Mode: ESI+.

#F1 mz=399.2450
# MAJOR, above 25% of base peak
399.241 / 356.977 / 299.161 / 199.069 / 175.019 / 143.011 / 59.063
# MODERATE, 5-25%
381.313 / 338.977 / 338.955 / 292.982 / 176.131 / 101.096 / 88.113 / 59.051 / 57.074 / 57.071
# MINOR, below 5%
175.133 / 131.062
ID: Small ions: 88.113 C5H14N+, 57.071 C4H9+. No confident formula. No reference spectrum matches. Retention 6.3 min.

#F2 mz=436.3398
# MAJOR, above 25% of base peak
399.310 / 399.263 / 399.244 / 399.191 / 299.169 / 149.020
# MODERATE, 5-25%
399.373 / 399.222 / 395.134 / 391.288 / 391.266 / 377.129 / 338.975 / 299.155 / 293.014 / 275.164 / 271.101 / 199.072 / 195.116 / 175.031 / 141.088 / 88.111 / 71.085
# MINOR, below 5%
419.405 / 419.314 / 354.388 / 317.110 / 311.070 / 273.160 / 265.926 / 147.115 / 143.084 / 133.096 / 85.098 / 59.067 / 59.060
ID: Small ions: 88.111 C5H14N+, 71.085 C5H11+. No confident formula. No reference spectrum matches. Retention 6.3 min.

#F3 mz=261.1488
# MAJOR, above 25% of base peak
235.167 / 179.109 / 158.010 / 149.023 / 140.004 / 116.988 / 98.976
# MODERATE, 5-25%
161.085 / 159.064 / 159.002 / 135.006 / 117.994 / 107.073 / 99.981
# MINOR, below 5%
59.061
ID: Ion formula probably C16H21O3+. Another ion of the same compound would help confirm this. Some main peaks are unassigned, so the spectrum may be mixed. Retention 6.4 min.

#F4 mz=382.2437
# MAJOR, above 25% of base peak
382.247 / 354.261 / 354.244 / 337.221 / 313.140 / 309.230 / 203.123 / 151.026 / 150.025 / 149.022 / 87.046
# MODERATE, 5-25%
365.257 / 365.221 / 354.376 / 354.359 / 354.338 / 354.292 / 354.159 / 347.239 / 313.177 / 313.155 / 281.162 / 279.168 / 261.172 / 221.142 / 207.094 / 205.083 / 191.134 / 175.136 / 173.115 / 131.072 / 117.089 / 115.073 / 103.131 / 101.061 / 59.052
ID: Losses from the precursor: CH3NO to 337.221. Small ions: 101.061 C5H9O2+. No confident formula. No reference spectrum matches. Retention 6.4 min.

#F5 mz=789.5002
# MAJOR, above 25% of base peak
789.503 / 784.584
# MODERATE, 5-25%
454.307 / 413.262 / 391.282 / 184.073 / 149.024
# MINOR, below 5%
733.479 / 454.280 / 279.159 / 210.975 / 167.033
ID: Ion formula probably C40H79KO10P+. Another ion of the same compound would help confirm this. Retention 6.4 min.

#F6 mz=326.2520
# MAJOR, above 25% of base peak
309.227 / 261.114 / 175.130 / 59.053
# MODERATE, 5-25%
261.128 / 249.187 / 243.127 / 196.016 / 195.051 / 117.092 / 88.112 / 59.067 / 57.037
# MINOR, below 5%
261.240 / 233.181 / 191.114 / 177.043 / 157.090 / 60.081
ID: Small ions: 117.092 C6H13O2+, 88.112 C5H14N+. No confident formula. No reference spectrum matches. Retention 6.5 min.

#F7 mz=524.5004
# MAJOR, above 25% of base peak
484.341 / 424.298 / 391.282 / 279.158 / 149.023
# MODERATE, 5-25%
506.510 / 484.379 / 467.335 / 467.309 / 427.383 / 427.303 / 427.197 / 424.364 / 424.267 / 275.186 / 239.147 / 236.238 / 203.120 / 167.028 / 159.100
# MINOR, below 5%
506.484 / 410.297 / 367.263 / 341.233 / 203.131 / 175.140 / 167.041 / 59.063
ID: Ion formula probably C33H66NO3+. A better scan would help confirm this. Some main peaks are unassigned, so the spectrum may be mixed. Retention 6.6 min.

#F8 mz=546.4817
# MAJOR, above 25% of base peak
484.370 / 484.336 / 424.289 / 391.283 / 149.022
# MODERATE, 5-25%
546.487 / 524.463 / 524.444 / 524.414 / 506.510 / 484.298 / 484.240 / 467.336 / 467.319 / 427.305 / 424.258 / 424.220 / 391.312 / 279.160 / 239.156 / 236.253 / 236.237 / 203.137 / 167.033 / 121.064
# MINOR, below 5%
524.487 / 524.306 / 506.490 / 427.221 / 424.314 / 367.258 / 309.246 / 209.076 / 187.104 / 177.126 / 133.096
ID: Ion formula probably C33H65NNaO3+. Another ion of the same compound would help confirm this. Some main peaks are unassigned, so the spectrum may be mixed. Retention 6.6 min.

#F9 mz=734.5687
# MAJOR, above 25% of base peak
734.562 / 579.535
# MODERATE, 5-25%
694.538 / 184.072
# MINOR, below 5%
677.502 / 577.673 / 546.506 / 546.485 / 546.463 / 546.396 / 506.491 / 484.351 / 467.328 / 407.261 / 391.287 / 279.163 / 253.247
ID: C40H81NO8P+; most likely C40H80NO8P as [M+H]+. No structure assigned. Class: Glycerophospholipids. Confidence 0.97. Retention 6.6 min.
Structure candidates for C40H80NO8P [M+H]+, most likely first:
- CCCCCCCCCCCCCCCCC(=O)OCC(COP(=O)(O)OCCNC)OC(=O)CCCCCCCCCCCCCCCC, p=30%
- PE-NMe(16:0/18:0), CCCCCCCCCCCCCCCCCC(=O)OC(COC(=O)CCCCCCCCCCCCCCC)COP(=O)(O)OCCNC, p=3%
- other, p=67%
Assigned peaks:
- m/z 184.072 C5H15NO4P+
- m/z 579.535 C37H71O4+
- m/z 694.538 C37H77NO8P+ (loss of C3H4)
- m/z 734.562 C40H81NO8P+ (precursor)

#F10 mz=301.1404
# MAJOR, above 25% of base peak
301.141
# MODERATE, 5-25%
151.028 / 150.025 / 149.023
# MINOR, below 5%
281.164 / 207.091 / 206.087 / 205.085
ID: C16H22NaO4+; most likely C16H22O4 as [M+Na]+. No structure assigned. Retention 6.6 min.

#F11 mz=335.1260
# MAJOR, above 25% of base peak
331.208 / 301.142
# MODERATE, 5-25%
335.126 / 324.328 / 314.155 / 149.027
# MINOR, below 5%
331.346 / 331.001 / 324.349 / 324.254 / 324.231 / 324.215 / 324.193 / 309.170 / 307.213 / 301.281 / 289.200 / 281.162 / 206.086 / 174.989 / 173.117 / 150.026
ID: The ion is C19H20NaO4+. Another ion of the same compound would help confirm this. Some main peaks are unassigned, so the spectrum may be mixed. Retention 6.6 min.

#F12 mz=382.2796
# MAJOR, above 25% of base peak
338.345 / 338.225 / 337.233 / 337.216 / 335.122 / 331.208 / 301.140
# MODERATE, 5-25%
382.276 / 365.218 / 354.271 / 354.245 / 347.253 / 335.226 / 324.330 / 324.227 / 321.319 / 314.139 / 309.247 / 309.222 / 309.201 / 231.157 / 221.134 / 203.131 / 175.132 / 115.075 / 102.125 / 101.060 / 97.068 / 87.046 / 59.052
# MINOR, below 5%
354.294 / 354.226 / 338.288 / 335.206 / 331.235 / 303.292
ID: Ion formula probably C18H40NO7+. The call may need more than this one scan. Some main peaks are unassigned, so the spectrum may be mixed. Retention 6.6 min.

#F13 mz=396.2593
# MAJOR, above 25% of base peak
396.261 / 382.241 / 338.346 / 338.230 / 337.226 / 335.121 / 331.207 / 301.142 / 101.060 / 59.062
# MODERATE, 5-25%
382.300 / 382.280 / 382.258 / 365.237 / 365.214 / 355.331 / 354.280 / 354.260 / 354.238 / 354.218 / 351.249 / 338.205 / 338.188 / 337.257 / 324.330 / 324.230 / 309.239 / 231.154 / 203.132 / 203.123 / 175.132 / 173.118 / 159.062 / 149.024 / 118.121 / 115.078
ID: Small ions: 118.121 C6H16NO+, 101.060 C5H9O2+. No confident formula. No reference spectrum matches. Retention 6.6 min.

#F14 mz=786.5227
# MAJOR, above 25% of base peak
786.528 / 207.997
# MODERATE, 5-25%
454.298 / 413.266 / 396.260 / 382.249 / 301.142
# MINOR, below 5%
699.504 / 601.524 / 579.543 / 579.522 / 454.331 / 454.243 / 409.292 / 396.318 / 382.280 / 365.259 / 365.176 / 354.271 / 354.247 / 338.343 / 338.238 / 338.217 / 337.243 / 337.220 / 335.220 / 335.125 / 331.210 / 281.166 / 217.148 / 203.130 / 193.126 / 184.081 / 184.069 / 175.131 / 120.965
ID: Tentatively the lipid PS 34:0 (C40H78NO10P, [M+Na]+). Confidence 0.58. Retention 6.6 min.
Assigned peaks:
- m/z 184.081 C5H14NO6+
- m/z 207.997 C3H8NNaO6P+
- m/z 337.220 C16H33O7+
- m/z 338.217 C15H32NO7+
- m/z 338.343 C22H44NO+
- m/z 354.247 C16H36NO7+
- m/z 382.280 C18H40NO7+
- m/z 579.543 C39H72NaO+
- m/z 786.528 C40H78NNaO10P+ (precursor)

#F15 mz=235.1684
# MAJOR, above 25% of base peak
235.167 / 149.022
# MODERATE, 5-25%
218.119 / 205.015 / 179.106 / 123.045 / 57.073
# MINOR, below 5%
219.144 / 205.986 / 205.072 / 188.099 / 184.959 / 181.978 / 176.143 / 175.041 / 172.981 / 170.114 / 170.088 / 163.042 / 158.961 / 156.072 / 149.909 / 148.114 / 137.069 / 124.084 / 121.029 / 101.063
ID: C15H23O2+; most likely C15H22O2 as [M+H]+. No structure assigned. Some main peaks are unassigned, so the spectrum may be mixed. Retention 6.6 min.

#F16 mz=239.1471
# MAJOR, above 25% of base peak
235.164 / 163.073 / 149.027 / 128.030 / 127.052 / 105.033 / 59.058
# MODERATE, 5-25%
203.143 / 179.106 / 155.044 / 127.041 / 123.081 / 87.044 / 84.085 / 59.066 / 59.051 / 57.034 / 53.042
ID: Small ions: 123.081 C8H11O+, 57.034 C3H5O+. No confident formula. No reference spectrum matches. Retention 6.6 min.

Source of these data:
Organism: Mus musculus
Run details: method: QTOF positive mode; run type: standard; material: lipid standards
Project: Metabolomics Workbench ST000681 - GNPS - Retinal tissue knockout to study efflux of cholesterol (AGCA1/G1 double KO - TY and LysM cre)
